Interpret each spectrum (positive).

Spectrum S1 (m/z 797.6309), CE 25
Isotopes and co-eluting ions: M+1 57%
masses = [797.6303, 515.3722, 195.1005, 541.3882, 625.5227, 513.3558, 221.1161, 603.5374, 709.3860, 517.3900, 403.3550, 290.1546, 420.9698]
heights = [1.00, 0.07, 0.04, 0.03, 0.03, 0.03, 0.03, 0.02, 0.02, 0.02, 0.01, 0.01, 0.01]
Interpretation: Tentative composition C48H86NaO7+. A better scan would help confirm this. tR 13.4 min.

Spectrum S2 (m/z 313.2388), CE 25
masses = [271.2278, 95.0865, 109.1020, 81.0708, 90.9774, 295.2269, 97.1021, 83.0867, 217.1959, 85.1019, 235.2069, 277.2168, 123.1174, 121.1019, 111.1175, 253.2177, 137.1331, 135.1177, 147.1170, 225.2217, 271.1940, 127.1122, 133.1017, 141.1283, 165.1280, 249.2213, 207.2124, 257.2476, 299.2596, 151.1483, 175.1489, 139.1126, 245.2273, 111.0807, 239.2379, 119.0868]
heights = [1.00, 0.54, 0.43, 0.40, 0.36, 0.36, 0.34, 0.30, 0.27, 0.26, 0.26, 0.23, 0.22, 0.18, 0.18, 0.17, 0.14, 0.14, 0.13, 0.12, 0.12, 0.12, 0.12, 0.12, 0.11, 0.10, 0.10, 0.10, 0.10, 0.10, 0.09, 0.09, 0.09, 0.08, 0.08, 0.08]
annotation = ["", "C7H11+", "C8H13+", "C6H9+", "", "", "C7H13+", "C6H11+", "C16H25+ loss of C2H8O4", "C6H13+", "C16H27O+ loss of C2H6O3", "", "C9H15+ loss of C9H18O4", "C9H13+ loss of C9H20O4", "C8H15+", "C16H29O2+ loss of C2H4O2", "C10H17+ loss of C8H16O4", "C10H15+ loss of C8H18O4", "", "", "", "C8H15O+ loss of C10H18O3", "C10H13+ loss of C8H20O4", "C9H17O+ loss of C9H16O3", "C11H17O+ loss of C7H16O3", "", "C15H27+ loss of C3H6O4", "", "", "", "", "C9H15O+ loss of C9H18O3", "", "C7H11O+", "", "C9H11+ loss of C9H22O4"]
Interpretation: The ion is C18H33O4+. The spectrum may be mixed. tR 13.4 min.

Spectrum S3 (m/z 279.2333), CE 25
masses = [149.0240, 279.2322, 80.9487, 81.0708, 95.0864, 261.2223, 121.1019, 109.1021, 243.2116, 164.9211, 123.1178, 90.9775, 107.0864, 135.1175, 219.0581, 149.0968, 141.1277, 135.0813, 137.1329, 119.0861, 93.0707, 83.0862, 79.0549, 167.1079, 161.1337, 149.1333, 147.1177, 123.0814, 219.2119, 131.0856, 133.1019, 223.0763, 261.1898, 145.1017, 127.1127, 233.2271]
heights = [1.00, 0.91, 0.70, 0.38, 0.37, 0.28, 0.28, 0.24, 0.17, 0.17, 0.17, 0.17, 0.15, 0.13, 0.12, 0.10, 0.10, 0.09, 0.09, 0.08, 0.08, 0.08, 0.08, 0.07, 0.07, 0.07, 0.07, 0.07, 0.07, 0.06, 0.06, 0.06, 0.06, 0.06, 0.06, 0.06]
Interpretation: The ion is C18H31O2+. The spectrum may be mixed. tR 13.4 min.

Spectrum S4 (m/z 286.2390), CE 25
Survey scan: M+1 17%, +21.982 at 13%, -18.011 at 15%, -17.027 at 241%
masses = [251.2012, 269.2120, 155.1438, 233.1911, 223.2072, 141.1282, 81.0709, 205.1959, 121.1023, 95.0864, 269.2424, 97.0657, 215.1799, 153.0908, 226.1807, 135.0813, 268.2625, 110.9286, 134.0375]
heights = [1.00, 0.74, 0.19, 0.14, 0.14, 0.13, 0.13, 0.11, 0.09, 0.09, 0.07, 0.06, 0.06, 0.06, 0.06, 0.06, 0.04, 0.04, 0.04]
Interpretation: Likely formula C16H28O3 ([M+NH4]+, ion C16H32NO3+). tR 13.4 min.

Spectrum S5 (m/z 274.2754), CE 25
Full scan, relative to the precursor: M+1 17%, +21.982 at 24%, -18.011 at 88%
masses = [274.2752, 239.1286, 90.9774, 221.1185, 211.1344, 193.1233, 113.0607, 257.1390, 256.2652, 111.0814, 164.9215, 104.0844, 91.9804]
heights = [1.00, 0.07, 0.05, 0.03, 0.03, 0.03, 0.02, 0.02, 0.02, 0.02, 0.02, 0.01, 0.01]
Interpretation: Tentative composition C16H36NO2+. tR 13.4 min.

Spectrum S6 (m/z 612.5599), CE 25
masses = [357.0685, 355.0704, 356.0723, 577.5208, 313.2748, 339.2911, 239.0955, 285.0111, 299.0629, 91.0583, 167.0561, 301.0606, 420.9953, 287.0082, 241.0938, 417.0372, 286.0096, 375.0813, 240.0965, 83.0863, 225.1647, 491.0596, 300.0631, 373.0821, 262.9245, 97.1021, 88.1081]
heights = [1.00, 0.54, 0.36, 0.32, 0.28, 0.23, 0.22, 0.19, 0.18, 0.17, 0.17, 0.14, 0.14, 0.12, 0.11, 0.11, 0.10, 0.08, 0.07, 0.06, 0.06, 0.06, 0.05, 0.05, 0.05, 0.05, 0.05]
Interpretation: The ion is C37H74NO5+. Some main peaks are unassigned, so the spectrum may be mixed. The spectrum may be mixed. tR 13.4 min.

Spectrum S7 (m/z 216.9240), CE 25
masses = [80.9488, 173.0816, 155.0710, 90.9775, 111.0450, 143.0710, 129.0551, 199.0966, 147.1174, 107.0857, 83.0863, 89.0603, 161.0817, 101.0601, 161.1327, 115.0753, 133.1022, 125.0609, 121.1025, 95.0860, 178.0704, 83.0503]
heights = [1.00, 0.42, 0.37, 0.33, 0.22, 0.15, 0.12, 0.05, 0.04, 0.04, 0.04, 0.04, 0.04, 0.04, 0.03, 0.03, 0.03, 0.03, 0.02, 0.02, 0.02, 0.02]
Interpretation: Reads as salt cluster ion (C2H2O4ClNa4+). The spectrum may be mixed. tR 13.4 min.

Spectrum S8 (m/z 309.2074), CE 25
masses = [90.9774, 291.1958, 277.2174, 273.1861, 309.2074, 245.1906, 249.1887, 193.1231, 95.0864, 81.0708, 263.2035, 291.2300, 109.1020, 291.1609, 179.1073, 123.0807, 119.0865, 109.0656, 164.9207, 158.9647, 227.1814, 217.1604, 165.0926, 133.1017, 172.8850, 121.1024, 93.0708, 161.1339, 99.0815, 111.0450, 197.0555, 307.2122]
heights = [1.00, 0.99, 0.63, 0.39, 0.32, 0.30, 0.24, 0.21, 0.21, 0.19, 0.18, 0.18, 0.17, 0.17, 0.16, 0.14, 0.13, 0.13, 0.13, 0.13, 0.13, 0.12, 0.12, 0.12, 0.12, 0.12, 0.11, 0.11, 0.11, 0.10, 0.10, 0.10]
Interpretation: The ion is C18H29O4+. The spectrum may be mixed. tR 13.4 min.

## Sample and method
Sample origin: Mus musculus
MS platform: Thermo Q Exactive Plus Orbitrap
Time: 16 weeks
Method: positive mode, reversed phase C18
Material: liver
Genotype: LBP overexpression knock-in (LBP KI/KI)
Treatment: high-fat diet
Run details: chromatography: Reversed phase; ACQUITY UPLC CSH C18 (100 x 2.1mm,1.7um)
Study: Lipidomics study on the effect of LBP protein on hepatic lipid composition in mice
